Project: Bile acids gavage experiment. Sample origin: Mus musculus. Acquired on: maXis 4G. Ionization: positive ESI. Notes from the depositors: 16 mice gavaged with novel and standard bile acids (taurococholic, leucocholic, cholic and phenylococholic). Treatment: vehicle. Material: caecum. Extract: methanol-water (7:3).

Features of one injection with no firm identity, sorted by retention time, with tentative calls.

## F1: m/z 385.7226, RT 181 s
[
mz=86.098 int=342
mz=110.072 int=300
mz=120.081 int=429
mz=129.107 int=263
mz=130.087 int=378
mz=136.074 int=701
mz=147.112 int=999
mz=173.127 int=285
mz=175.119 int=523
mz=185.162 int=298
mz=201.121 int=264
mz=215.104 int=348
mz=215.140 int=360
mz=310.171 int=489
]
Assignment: Fragments with one fitting formula: 130.087 C6H12NO2+, 120.081 C8H10N+.

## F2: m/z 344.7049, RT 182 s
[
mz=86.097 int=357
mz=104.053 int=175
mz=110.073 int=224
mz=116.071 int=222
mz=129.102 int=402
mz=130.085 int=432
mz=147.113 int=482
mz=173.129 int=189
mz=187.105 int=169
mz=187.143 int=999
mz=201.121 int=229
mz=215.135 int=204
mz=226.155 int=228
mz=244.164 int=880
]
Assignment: Fragments with one fitting formula: 116.071 C5H10NO2+, 86.097 C5H12N+.

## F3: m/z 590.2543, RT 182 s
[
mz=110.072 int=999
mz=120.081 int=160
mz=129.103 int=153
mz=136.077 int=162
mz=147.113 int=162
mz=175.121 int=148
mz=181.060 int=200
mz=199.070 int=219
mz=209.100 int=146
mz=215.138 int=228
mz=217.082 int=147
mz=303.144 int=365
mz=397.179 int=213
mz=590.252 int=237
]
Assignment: C26H36N7O9+; most likely C26H35N7O9 as [M+H]+. No structure assigned. Class: Polypeptides. A better scan would help confirm this.
Ranked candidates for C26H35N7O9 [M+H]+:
- 19% CC(NC(=O)C(CO)NC(=O)C(N)CCC(=O)O)C(=O)NC(Cc1cnc[nH]1)C(=O)NC(Cc1ccccc1)C(=O)O (in silico)
- 81% other
Peak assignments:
- 110.072 C5H8N3+
- 120.081 C8H10N+
- 129.103 C6H13N2O+
- 136.077 C8H10NO+
- 147.113 C6H15N2O2+
- 181.060 C8H9N2O3+
- 217.082 C8H13N2O5+
- 590.252 C26H36N7O9+ precursor

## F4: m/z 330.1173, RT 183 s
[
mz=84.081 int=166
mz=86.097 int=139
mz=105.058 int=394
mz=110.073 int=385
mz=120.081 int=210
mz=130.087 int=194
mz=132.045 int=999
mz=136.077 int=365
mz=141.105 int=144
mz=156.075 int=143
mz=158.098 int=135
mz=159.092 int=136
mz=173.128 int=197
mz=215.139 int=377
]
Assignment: Tentative composition C15H16N5O4+. A better scan would help confirm this.
Peak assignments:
- 84.081 C5H10N+
- 105.058 C7H7N+•
- 120.081 C8H10N+
- 132.045 C8H6NO+
- 158.098 C11H12N+
- 159.092 C10H11N2+

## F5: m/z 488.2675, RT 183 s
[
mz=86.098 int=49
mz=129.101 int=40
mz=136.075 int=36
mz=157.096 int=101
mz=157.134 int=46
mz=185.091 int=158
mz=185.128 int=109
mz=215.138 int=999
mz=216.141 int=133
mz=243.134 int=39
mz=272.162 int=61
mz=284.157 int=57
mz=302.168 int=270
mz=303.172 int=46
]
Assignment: C21H38N5O8+; most likely C21H37N5O8 as [M+H]+. No structure assigned. A better scan would help confirm this.
Peak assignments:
- 157.134 C8H17N2O+
- 185.091 C6H11N5O2+•
- 272.162 C12H22N3O4+
- 284.157 C8H22N5O6+
- 302.168 C8H24N5O7+

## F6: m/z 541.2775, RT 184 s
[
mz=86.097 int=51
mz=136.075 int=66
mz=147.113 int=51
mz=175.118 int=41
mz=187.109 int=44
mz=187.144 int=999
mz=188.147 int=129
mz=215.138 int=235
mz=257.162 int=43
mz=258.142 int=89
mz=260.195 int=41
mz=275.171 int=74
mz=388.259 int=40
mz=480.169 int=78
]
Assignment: Fragments with one fitting formula: 147.113 C6H15N2O2+, 86.097 C5H12N+.

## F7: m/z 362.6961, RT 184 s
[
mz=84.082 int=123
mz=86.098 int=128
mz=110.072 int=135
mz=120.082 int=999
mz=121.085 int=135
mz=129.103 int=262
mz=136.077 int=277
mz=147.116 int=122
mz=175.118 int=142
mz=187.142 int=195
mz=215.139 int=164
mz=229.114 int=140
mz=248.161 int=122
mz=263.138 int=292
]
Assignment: Fragments with one fitting formula: 136.077 C8H10NO+, 129.103 C6H13N2O+, 120.082 C8H10N+.

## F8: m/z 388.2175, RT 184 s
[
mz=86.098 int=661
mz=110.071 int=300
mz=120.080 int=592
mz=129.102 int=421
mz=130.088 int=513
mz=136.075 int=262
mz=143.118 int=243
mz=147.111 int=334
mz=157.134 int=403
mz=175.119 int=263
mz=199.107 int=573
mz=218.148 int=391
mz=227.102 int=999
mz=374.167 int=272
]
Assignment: Fragments with one fitting formula: 157.134 C8H17N2O+, 110.071 C5H8N3+.

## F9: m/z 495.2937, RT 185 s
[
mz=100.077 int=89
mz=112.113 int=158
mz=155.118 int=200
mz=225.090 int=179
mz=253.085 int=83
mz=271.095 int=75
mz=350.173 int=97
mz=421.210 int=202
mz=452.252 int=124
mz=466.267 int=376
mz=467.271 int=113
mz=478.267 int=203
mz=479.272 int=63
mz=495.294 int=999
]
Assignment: Fragments with one fitting formula: 112.113 C7H14N+, 100.077 C5H10NO+.

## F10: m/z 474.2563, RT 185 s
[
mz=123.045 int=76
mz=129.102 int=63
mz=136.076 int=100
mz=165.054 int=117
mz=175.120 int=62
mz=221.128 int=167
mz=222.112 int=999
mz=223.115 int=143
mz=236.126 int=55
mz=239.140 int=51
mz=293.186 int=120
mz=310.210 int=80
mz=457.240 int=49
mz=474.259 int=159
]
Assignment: Tentatively NCCCN(CCCCNC(=O)CCc1ccc(O)c(O)c1)C(=O)CCc1ccc(O)c(O)c1 or a related isomer (C25H35N3O6, [M+H]+). Class: Phenols.
Ranked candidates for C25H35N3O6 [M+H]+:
- 25% Di-dihydrocaffeoyl spermidine, O=C(CCc1ccc(O)c(O)c1)NCCCCNCCCNC(=O)CCc1ccc(O)c(O)c1
- 20% NCCCCN(CCCNC(=O)CCc1ccc(O)c(O)c1)C(=O)CCc1ccc(O)c(O)c1
- 17% NCCCN(CCCCNC(=O)CCc1ccc(O)c(O)c1)C(=O)CCc1ccc(O)c(O)c1
- 38% other
Peak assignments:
- 123.045 C7H7O2+
- 129.102 C6H13N2O+
- 136.076 C8H10NO+
- 165.054 C9H9O3+
- 222.112 C12H16NO3+
- 239.140 C12H19N2O3+
- 293.186 C16H25N2O3+
- 474.259 C25H36N3O6+ precursor

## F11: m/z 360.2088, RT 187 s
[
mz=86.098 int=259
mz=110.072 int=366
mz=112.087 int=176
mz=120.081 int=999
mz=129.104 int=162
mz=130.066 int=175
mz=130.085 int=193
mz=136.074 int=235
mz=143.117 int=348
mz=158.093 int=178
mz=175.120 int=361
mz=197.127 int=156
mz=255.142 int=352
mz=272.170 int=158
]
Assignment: Tentative composition C16H30N3O6+. A better scan would help confirm this.
Ranked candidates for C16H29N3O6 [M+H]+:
- 7% Glu-Val-Leu, CC(C)CC(NC(=O)C(NC(=O)C(N)CCC(=O)O)C(C)C)C(=O)O
- 6% Glu-Leu-Val, CC(C)CC(NC(=O)C(N)CCC(=O)O)C(=O)NC(C(=O)O)C(C)C
- 87% other
Peak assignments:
- 110.072 C5H8N3+
- 112.087 C5H10N3+
- 120.081 C8H10N+
- 130.066 C9H8N+
- 158.093 C6H12N3O2+

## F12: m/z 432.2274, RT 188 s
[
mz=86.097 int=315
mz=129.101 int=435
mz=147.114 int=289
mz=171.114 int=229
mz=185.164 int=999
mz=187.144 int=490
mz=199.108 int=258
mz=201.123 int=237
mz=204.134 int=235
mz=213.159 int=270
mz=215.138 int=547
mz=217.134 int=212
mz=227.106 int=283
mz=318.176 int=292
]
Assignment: Fragments with one fitting formula: 86.097 C5H12N+.

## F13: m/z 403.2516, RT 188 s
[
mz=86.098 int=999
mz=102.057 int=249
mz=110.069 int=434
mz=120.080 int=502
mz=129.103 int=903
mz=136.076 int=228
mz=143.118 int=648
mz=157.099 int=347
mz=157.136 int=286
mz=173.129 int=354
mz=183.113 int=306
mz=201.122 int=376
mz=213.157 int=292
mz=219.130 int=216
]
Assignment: Tentative composition C18H35N4O6+. A better scan would help confirm this.

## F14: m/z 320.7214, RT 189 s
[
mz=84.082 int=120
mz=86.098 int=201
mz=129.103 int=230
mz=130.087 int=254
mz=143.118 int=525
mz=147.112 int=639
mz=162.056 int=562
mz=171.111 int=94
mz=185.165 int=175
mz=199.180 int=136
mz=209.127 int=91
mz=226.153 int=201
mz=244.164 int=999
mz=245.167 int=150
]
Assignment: Fragments with one fitting formula: 84.082 C5H10N+.

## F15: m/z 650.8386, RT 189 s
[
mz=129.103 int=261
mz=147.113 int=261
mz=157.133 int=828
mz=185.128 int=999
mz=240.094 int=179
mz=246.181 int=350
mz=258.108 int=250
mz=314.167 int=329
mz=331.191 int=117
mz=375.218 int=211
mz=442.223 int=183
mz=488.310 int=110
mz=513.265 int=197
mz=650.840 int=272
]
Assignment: Fragments with one fitting formula: 147.113 C6H15N2O2+, 129.103 C6H13N2O+.

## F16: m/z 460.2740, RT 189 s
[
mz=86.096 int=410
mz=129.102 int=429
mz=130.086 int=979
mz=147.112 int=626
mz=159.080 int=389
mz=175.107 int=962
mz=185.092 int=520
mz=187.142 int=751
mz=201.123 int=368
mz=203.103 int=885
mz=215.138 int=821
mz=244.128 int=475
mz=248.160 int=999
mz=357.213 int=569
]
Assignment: Tentative composition C20H38N5O7+. Another ion of the same compound would help confirm this.
Peak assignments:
- 86.096 C5H12N+
- 129.102 C6H13N2O+
- 130.086 C6H12NO2+
- 147.112 C6H15N2O2+
- 159.080 C11H11O+
- 185.092 C8H13N2O3+
- 201.123 C9H17N2O3+
- 203.103 C8H15N2O4+
- 357.213 C16H29N4O5+

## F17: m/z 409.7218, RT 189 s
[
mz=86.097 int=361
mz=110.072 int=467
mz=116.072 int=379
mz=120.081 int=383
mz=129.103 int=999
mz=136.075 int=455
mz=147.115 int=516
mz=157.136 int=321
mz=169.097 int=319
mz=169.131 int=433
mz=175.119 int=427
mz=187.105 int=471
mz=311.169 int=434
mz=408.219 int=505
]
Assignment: Fragments with one fitting formula: 129.103 C6H13N2O+, 120.081 C8H10N+, 116.072 C5H10NO2+, 86.097 C5H12N+.

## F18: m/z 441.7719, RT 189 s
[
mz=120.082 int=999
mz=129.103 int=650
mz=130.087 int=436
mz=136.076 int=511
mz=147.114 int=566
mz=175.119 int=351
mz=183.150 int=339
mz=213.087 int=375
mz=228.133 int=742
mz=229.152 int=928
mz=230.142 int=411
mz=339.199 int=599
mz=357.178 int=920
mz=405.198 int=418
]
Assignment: Fragments with one fitting formula: 130.087 C6H12NO2+, 129.103 C6H13N2O+, 120.082 C8H10N+.

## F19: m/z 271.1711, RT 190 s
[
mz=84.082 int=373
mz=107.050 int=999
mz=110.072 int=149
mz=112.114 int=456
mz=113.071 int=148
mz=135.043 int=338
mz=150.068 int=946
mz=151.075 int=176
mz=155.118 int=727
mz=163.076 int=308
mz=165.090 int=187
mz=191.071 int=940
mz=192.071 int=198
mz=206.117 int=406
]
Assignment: Fragments with one fitting formula: 107.050 C7H7O+, 84.082 C5H10N+.

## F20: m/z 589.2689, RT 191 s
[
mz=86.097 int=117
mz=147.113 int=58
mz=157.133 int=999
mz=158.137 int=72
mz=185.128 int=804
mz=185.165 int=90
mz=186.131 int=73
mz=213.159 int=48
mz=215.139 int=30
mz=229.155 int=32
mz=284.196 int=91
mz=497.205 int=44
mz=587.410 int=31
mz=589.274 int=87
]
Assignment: Fragments with one fitting formula: 147.113 C6H15N2O2+, 86.097 C5H12N+.

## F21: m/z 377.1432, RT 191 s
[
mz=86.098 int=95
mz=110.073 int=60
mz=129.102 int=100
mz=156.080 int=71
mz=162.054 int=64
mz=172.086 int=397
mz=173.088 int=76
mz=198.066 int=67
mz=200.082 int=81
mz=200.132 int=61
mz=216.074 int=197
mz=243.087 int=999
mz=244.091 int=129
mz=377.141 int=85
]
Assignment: Likely Riboflavin, Cc1cc2nc3c(=O)[nH]c(=O)nc-3n(CC(O)C(O)C(O)CO)c2cc1C (C17H20N4O6, [M+H]+). Class: Pteridines and derivatives.
Ranked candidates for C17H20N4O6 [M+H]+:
- 89% Riboflavin, Cc1cc2nc3c(=O)[nH]c(=O)nc-3n(CC(O)C(O)C(O)CO)c2cc1C
- 11% other
Peak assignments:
- 129.102 C6H13N2O+
- 198.066 C11H8N3O+
- 200.082 C11H10N3O+
- 216.074 C8H12N2O5+•
- 243.087 C11H15O6+

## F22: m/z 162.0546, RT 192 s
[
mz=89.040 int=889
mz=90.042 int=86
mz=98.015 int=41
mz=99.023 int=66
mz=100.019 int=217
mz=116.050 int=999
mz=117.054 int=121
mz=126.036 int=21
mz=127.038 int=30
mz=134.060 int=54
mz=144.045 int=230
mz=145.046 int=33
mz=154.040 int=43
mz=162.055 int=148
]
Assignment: The ion is C9H8NO2+. Class: Quinolines and derivatives. A better scan would help confirm this.
Peak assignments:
- 116.050 C8H6N+ (CH2O2 lost)
- 134.060 C8H8NO+ (CO lost)
- 144.045 C9H6NO+ (H2O lost)
- 162.055 C9H8NO2+ precursor

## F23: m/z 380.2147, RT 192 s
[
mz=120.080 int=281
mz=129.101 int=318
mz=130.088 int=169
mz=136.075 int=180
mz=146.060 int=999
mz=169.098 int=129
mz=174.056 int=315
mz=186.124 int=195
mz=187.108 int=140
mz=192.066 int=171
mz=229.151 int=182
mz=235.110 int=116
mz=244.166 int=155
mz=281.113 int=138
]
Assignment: Tentative composition C19H30N3O5+. Another ion of the same compound would help confirm this.
Peak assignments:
- 146.060 C9H8NO+
- 169.098 C8H13N2O2+
- 174.056 C10H8NO2+
- 186.124 C8H16N3O2+
- 187.108 C8H15N2O3+
- 192.066 C10H10NO3+
- 244.166 C11H22N3O3+
- 281.113 C13H17N2O5+ (C6H13N lost)

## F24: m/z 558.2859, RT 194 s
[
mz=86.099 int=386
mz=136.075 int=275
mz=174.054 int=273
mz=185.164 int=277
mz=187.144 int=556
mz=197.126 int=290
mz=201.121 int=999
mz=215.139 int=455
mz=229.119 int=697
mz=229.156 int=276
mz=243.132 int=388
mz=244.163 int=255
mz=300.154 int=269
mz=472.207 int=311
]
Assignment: Tentative composition C26H41N5NaO7+. The call may need more than this one scan.
Peak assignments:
- 174.054 C8H9NNaO2+
- 187.144 C9H19N2O2+
- 201.121 C7H18N2NaO3+
- 215.139 C10H19N2O3+
- 229.119 C10H17N2O4+
- 229.156 C11H21N2O3+
- 243.132 C9H20N2NaO4+
- 244.163 C9H23N3NaO3+
- 300.154 C11H23N3NaO5+
- 472.207 C22H31N3NaO7+ (C4H10N2 lost)

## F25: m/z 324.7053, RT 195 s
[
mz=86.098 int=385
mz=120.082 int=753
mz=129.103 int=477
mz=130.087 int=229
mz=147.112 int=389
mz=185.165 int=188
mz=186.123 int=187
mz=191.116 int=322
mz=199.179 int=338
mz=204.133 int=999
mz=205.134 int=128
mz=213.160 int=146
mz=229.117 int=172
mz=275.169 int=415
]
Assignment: Fragments with one fitting formula: 120.082 C8H10N+.

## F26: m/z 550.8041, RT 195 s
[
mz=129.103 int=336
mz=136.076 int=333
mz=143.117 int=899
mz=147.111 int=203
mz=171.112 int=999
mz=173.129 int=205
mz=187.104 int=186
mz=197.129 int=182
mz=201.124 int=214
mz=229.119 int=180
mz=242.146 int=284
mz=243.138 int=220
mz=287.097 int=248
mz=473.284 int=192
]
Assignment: Fragments with one fitting formula: 136.076 C8H10NO+, 129.103 C6H13N2O+.

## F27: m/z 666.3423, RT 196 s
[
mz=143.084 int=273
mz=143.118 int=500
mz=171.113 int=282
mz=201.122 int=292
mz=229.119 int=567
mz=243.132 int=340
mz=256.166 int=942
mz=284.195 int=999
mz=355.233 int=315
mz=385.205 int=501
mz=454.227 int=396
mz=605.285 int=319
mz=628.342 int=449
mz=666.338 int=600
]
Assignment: Fragments with one fitting formula: 143.118 C7H15N2O+.

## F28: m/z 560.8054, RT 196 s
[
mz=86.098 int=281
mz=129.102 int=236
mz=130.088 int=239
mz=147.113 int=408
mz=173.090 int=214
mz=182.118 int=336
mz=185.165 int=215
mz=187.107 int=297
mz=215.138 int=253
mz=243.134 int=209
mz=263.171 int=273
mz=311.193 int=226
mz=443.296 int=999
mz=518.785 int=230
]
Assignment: Fragments with one fitting formula: 147.113 C6H15N2O2+.

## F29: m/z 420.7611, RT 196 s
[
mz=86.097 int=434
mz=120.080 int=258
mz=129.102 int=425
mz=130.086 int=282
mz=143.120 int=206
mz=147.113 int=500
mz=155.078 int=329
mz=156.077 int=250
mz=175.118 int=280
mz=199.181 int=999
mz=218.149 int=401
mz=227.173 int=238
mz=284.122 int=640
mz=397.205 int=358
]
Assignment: Fragments with one fitting formula: 156.077 C6H10N3O2+, 147.113 C6H15N2O2+, 86.097 C5H12N+.
